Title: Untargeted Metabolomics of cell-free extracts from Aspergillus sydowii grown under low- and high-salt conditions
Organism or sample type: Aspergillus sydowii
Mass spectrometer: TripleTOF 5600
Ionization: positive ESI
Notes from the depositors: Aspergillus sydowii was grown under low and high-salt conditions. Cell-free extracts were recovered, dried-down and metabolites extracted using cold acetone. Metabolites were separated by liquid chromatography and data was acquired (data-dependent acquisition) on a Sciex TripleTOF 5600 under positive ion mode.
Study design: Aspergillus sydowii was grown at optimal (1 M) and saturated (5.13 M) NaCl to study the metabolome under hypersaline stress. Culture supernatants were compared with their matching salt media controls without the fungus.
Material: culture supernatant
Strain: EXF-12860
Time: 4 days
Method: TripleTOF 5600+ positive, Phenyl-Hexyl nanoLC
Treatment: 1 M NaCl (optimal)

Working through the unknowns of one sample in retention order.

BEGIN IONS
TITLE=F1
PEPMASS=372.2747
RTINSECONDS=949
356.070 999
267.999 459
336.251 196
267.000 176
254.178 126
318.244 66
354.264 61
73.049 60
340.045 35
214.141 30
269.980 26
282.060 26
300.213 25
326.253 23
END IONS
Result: Best ion formula, uncertain: C20H38NO5+. Some main peaks are unassigned, so the spectrum may be mixed.

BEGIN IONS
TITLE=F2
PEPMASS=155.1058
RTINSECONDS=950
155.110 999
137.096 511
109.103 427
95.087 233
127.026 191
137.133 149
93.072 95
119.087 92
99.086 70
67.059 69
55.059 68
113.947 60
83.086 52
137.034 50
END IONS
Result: Neutral losses: H2O to 137.096. Ranked ion formulas (unconfirmed): C9H15O2+, score 0.93. If right, neutral C9H14O2, [M+H]+. If C9H15O2+: assigned ions: 137.096 C9H13O+, 119.087 C9H11+, 109.103 C8H13+, 95.087 C7H11+, 83.086 C6H11+. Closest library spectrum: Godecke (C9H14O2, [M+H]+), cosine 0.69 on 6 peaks; too weak to name it.

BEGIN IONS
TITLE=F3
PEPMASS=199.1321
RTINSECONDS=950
199.131 999 C11H19O3+ precursor
111.118 564 C8H15+ (loss of C3H4O3)
135.115 520 C10H15+ (loss of CH2O2 + H2O)
153.126 342 C10H17O+ (loss of CH2O2)
69.072 166
163.113 134 C11H15O+ (loss of 2 H2O)
181.117 83
71.051 78 C4H7O+
97.066 70 C6H9O+
111.040 68
145.102 60 C11H13+ (loss of 3 H2O)
171.077 57
81.068 56
109.103 52
END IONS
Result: Ion C11H19O3+, likely [M+H]+ of C11H18O3; structure open.

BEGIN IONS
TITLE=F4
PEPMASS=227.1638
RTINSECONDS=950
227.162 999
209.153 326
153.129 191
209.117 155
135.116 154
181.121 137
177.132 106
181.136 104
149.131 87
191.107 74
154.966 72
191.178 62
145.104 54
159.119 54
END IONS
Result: Neutral losses: H2O to 209.153, C2H6O to 181.121. Small ions: 153.129 C10H17O+.

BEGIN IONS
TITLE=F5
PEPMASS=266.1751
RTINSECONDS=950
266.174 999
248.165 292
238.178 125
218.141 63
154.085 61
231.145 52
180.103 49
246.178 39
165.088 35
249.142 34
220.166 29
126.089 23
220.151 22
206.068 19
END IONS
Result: Ion formula C15H24NO3+; adduct and structure open.

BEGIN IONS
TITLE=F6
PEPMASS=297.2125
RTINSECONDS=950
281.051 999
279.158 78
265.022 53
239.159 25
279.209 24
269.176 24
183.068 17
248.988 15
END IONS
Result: Likely siloxane background ion.

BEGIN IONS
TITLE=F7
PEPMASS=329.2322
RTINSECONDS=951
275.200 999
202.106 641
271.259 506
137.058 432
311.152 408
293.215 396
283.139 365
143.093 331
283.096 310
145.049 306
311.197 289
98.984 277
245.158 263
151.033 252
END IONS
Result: Best ion formula, uncertain: C18H33O5+.

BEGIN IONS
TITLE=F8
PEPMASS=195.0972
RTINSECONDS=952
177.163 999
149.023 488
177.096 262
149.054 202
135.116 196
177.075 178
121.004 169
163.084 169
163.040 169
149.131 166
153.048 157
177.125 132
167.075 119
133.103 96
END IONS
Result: Ion formula C9H16NaO3+; adduct and structure open. Another ion of the same compound would help confirm this.

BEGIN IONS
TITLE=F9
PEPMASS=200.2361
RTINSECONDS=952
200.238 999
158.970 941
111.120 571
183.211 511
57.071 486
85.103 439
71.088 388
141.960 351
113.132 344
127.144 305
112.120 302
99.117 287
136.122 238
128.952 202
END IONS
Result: Ion formula C13H30N+; adduct and structure open.

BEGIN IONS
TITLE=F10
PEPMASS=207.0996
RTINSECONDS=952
207.100 999 C12H15O3+ precursor
189.092 587 C12H13O2+ (loss of H2O)
189.159 105
149.060 99 C9H9O2+ (loss of C3H6O)
179.138 57
147.080 57 C10H11O+ (loss of C2H4O2)
189.127 56
149.087 47
161.094 43
157.062 40
113.059 36 C6H9O2+ (loss of C6H6O)
188.983 35
143.088 31
145.064 28 C10H9O+ (loss of C2H6O2)
END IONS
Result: Best ion formula, uncertain: C12H15O3+.

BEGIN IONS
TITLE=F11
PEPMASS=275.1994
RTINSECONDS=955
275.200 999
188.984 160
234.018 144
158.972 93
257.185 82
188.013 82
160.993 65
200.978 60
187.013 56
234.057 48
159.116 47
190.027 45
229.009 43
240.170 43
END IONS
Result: Ion formula C18H27O2+; adduct and structure open. This scan alone may not settle the call.

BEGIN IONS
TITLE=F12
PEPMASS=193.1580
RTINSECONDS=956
193.159 999 C13H21O+ precursor
175.148 617 C13H19+ (loss of H2O)
135.116 415 C10H15+ (loss of C3H6O)
133.101 221 C10H13+ (loss of C3H8O)
147.114 118
133.065 103
175.112 98
119.084 78 C9H11+ (loss of C4H10O)
135.081 59 C9H11O+ (loss of C4H10)
175.085 57
147.057 56
99.077 36
137.094 30
151.947 28
END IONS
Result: Ion C13H21O+, likely [M+H]+ of C13H20O; structure open. This scan alone may not settle the call.
Candidates for C13H20O [M+H]+, with the chance of each: 0.08 1-(3-methyl-6-prop-1-en-2-ylcyclohex-2-en-1-yl)propan-2-one, C=C(C)C1CCC(C)=CC1CC(C)=O | 0.07 CC(=O)CCC1=C(C)C=CCC1(C)C | 0.85 something else

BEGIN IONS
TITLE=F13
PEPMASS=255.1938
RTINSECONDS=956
237.185 999 C15H25O2+ (loss of H2O)
255.197 985 C15H27O3+ precursor
219.172 381 C15H23O+ (loss of 2 H2O)
149.133 346 C11H17+
237.162 269
219.141 163
237.122 163
209.123 146
147.116 123
195.144 96
151.107 62
209.134 60
196.145 58
125.101 51
END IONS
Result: Best ion formula, uncertain: C15H27O3+.
Candidates for C15H26O3 [M+H]+, with the chance of each: 0.09 Gloeosteretriol, CC1C(O)CC2(O)CC3(O)CC(C)(C)CC3C12C | 0.09 3,4-Dihydroxydihydroagarofuran, CC1(C)OC23CC1CCC2(C)CCC(O)C3(C)O | 0.82 something else

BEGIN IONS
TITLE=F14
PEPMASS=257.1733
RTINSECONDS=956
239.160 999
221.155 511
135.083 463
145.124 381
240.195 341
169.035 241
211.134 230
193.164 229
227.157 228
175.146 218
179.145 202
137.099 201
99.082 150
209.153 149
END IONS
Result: Best ion formula, uncertain: C14H25O4+.

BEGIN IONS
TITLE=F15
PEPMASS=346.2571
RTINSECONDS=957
275.200 999 C18H27O2+ (loss of H9NO3)
155.106 586 C9H15O2+
293.212 574 C18H29O3+ (loss of 2 H2O + NH3)
123.119 450
256.221 329
173.116 286 C9H17O3+
173.131 208
195.143 199
147.117 186 C11H15+
328.194 179
171.104 172
256.236 158
328.142 143
328.235 143
END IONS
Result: Best ion formula, uncertain: C18H36NO5+.
